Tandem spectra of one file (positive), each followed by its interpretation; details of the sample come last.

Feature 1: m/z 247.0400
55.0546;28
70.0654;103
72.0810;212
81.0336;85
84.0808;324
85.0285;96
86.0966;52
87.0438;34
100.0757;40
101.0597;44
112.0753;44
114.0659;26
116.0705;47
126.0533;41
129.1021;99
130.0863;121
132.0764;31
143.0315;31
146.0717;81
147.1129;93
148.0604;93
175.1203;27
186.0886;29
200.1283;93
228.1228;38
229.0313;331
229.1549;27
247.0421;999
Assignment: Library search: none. No formula scored well. Small ions: 148.0604 C5H10NO4+, 116.0705 C5H10NO2+, 101.0597 C5H9O2+, 100.0757 C5H10NO+, 87.0438 C4H7O2+, 85.0285 C4H5O2+, 84.0808 C5H10N+, 81.0336 C5H5O+, 72.0810 C4H10N+, 70.0654 C4H8N+, 55.0546 C4H7+. Possible markers: 84.0808 (lysine or pipecolate immonium), 70.0654 (proline immonium). RT = 16 s

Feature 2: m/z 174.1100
57.0451;26
57.0703;27
60.0449;28
60.0560;70
63.9529;24
70.0654;206 (C4H8N+)
72.0810;36
74.0965;35
79.9324;28
84.0809;72 (C5H10N+ (loss of C3H6O3))
86.0965;151 (C5H12N+ (loss of C3H4O3))
87.0556;46
90.0385;31
100.0755;118 (C5H10NO+ (loss of C3H6O2))
101.0597;179 (C5H9O2+ (loss of C3H7NO))
112.0758;274 (C6H10NO+ (loss of C2H6O2))
116.0709;117 (C5H10NO2+ (loss of C3H6O))
128.1064;54 (C7H14NO+ (loss of CH2O2))
146.0598;46
156.1020;999 (C8H14NO2+ (loss of H2O))
157.1062;51
174.1123;253 (C8H16NO3+ precursor)
Assignment: C8H16NO3+; most likely C8H15NO3 as [M+H]+. No structure assigned. RT = 32 s.
Candidates for C8H15NO3 [M+H]+, with the chance of each: swainsonine, OC1CN2CCCC(O)C2C1O (0.12) | 1,2,3,5,6,7,8,8a-octahydroindolizine-1,7,8-triol, OC1CCN2CCC(O)C2C1O (0.10) | 1,2,3,5,6,7,8,8a-octahydroindolizine-6,7,8-triol, OC1CN2CCCC2C(O)C1O (0.06) | Hyacinthacine A2, OCC1C(O)C(O)C2CCCN12 (0.05) | other (0.67)

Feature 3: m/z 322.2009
55.0547;75 (C4H7+)
73.0902;26
101.0596;205 (C5H9O2+)
204.1371;281
222.1491;260 (C13H20NO2+)
322.2013;999 (C18H28NO4+ precursor)
Assignment: Composition C18H28NO4+; not identified further. RT = 169 s

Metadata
Organism: Rattus norvegicus
Mass spectrometer: Q Exactive
Preparation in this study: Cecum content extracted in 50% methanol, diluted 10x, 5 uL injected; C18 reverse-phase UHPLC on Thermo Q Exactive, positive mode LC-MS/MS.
Material: cecum
Extract: 50% MeOH
Method: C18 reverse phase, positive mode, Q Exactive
Setting: site MI
Dataset: CMI - SEED - Cecum Metabolomics
Repository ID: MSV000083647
